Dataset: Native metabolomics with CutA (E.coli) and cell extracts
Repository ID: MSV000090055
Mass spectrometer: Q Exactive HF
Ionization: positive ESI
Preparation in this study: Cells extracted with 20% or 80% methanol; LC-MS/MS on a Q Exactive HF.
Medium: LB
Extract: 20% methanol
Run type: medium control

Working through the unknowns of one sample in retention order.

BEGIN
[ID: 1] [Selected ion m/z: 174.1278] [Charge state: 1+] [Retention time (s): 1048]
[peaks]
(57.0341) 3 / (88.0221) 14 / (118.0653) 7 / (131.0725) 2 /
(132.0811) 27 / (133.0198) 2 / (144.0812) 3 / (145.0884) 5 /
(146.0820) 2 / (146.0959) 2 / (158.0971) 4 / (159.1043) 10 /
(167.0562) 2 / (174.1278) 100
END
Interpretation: Precursor loses C3H6 to 132.0811, C4H8 to 118.0653. Main product ions: 158.0971 C11H12N+, 146.0959 C10H12N+, 144.0812 C10H10N+, 132.0811 C9H10N+, 118.0653 C8H8N+. Likely 2,2,4-Trimethyl-1,2-dihydroquinoline, CC1=CC(C)(C)Nc2ccccc21 (C12H15N, [M+H]+).
Possible structures for C12H15N [M+H]+ (probability): 2,2,4-Trimethyl-1,2-dihydroquinoline, CC1=CC(C)(C)Nc2ccccc21 0.82; other 0.18

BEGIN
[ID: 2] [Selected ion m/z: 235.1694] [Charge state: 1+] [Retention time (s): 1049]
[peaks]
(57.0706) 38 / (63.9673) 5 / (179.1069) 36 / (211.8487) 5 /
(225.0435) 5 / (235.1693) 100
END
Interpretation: Precursor loses C4H8 to 179.1069. Main product ions: 179.1069 C11H15O2+, 57.0706 C4H9+. Ion C15H23O2+, likely [M+H]+ of C15H22O2; structure open.
Possible structures for C15H22O2 [M+H]+ (probability): 3,5-Ditert-butyl-4-hydroxybenzaldehyde, CC(C)(C)c1cc(C=O)cc(C(C)(C)C)c1O 0.41; 3,5-Di-tert-butylsalicylaldehyde, CC(C)(C)c1cc(C=O)c(O)c(C(C)(C)C)c1 0.09; other 0.50

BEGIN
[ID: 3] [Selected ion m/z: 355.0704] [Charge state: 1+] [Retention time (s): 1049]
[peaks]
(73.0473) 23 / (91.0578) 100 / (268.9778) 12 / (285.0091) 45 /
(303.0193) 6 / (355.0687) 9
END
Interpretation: Likely siloxane background ion.

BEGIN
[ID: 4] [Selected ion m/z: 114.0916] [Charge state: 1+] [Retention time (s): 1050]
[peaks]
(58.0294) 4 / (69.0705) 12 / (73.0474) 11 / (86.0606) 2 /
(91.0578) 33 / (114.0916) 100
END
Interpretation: Precursor loses CH3NO to 69.0705, C4H8 to 58.0294. Ion C6H12NO+, likely [M+H]+ of C6H11NO; structure open.

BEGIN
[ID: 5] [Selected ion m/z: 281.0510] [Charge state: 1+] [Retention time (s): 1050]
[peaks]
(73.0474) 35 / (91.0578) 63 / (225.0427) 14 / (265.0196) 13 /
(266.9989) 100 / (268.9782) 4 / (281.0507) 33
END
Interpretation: Likely siloxane background ion.

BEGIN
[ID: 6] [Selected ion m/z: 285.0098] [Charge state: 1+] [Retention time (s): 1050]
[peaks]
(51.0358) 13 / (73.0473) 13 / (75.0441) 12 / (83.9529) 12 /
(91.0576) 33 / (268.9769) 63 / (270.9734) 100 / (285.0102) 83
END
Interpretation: Likely inorganic or metal-containing ion.

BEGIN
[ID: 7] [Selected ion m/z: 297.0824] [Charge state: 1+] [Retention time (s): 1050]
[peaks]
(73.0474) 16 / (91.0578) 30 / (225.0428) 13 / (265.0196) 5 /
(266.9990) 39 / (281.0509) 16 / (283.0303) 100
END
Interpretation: Likely iron adduct ion: FeC10H25O4S+.

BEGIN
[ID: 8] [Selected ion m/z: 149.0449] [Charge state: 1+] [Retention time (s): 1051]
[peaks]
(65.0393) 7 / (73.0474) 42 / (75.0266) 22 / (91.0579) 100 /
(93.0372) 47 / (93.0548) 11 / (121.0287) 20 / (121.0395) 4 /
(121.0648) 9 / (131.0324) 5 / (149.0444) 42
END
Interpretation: Fragments with one fitting formula: 93.0548 C3H9O3+. No formula scored well. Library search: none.

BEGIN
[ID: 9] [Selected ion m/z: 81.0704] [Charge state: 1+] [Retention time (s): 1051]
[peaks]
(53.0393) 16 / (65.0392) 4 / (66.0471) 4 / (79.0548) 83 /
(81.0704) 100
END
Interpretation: Precursor loses C2H4 to 53.0393. Fragments with one fitting formula: 79.0548 C6H7+. No formula scored well. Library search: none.

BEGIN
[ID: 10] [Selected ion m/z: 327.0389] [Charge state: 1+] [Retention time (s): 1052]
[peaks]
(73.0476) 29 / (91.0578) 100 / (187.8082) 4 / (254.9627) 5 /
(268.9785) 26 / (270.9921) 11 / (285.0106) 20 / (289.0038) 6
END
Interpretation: Formula candidates: C11H11N4O6S+ 0.11. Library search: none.

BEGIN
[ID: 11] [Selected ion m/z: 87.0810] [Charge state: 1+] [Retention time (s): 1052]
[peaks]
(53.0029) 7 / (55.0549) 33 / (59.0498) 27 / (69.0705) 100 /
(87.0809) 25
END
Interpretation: Precursor loses H2O to 69.0705, C2H4 to 59.0498, CH4O to 55.0549. Fragments: 69.0705 C5H9+, 55.0549 C4H7+. Ion C5H11O+, likely [M+H]+ of C5H10O; structure open.
Possible structures for C5H10O [M+H]+ (probability): Pentanal, CCCCC=O 0.20; Cyclopentanol, OC1CCCC1 0.06; 1-Penten-3-ol, C=CC(O)CC 0.05; Tetrahydropyran, C1CCOCC1 0.05; other 0.64

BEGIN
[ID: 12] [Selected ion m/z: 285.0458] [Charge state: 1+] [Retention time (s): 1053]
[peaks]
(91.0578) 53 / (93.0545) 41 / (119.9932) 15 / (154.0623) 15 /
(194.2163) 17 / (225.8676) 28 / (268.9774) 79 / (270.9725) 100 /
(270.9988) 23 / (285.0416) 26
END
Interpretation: Likely inorganic or metal-containing ion.

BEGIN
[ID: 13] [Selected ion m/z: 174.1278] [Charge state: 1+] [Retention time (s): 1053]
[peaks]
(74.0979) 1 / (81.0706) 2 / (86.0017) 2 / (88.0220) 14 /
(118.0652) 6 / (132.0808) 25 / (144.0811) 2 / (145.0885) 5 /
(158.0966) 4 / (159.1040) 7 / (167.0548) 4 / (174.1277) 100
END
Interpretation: Precursor loses C3H6 to 132.0808, C4H8 to 118.0652. Fragments: 158.0966 C11H12N+, 132.0808 C9H10N+, 118.0652 C8H8N+. Likely 2,2,4-Trimethyl-1,2-dihydroquinoline, CC1=CC(C)(C)Nc2ccccc21 (C12H15N, [M+H]+).
Possible structures for C12H15N [M+H]+ (probability): 2,2,4-Trimethyl-1,2-dihydroquinoline, CC1=CC(C)(C)Nc2ccccc21 0.83; other 0.17

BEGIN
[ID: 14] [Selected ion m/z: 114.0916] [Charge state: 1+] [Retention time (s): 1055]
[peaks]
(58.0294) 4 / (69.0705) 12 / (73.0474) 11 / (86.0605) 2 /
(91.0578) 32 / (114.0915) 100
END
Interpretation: Precursor loses CH3NO to 69.0705, C4H8 to 58.0294. Fragments: 69.0705 C5H9+, 58.0294 C2H4NO+. Ion C6H12NO+, likely [M+H]+ of C6H11NO; structure open.

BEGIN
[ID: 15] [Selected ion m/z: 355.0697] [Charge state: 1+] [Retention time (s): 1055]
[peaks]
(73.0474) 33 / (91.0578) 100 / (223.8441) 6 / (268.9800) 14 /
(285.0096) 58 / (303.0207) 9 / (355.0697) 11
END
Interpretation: Likely siloxane background ion.

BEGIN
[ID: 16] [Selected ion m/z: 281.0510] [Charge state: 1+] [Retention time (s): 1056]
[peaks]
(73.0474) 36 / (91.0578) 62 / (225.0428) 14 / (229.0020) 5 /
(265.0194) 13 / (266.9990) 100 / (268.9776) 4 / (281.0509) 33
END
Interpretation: Likely siloxane background ion.

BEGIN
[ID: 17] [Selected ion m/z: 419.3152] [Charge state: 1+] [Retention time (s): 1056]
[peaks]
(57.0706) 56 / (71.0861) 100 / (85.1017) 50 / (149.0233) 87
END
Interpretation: Fragments with one fitting formula: 149.0233 C8H5O3+, 85.1017 C6H13+, 71.0861 C5H11+. Often a marker: 149.0233 (phthalate); isomers are possible. No formula scored well. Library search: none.

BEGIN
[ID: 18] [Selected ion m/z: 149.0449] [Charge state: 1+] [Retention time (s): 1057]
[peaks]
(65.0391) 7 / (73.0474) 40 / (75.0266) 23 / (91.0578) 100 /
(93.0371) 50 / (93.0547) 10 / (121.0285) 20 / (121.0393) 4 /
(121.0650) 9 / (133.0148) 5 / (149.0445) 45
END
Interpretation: Fragments with one fitting formula: 93.0547 C3H9O3+. No formula scored well. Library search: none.

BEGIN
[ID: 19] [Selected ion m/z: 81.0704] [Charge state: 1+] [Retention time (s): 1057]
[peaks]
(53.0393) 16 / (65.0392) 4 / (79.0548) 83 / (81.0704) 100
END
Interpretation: Precursor loses C2H4 to 53.0393. Fragments with one fitting formula: 79.0548 C6H7+. No formula scored well. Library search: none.

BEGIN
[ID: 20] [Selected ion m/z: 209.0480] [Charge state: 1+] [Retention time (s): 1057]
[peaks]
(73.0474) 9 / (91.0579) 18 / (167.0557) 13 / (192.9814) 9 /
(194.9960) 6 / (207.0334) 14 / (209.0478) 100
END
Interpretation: Likely siloxane background ion.

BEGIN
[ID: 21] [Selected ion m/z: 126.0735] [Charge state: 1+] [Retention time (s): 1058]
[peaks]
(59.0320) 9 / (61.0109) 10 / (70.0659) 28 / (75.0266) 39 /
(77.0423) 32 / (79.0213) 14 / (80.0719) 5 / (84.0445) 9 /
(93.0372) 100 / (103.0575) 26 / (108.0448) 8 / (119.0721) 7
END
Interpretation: No formula scored well. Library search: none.

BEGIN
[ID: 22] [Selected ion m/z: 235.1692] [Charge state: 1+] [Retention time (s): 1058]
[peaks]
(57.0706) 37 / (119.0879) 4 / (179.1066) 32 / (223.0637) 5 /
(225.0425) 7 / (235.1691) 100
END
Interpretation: Precursor loses C4H8 to 179.1066. Fragment formulas: 179.1066 C11H15O2+, 57.0706 C4H9+. Tentatively 3,5-Ditert-butyl-4-hydroxybenzaldehyde, CC(C)(C)c1cc(C=O)cc(C(C)(C)C)c1O or a related isomer (C15H22O2, [M+H]+).
Possible structures for C15H22O2 [M+H]+ (probability): 3,5-Ditert-butyl-4-hydroxybenzaldehyde, CC(C)(C)c1cc(C=O)cc(C(C)(C)C)c1O 0.41; 3,5-Di-tert-butylsalicylaldehyde, CC(C)(C)c1cc(C=O)c(O)c(C(C)(C)C)c1 0.10; 2-methylpropyl 4-tert-butylbenzoate, CC(C)COC(=O)c1ccc(C(C)(C)C)cc1 0.03; other 0.46
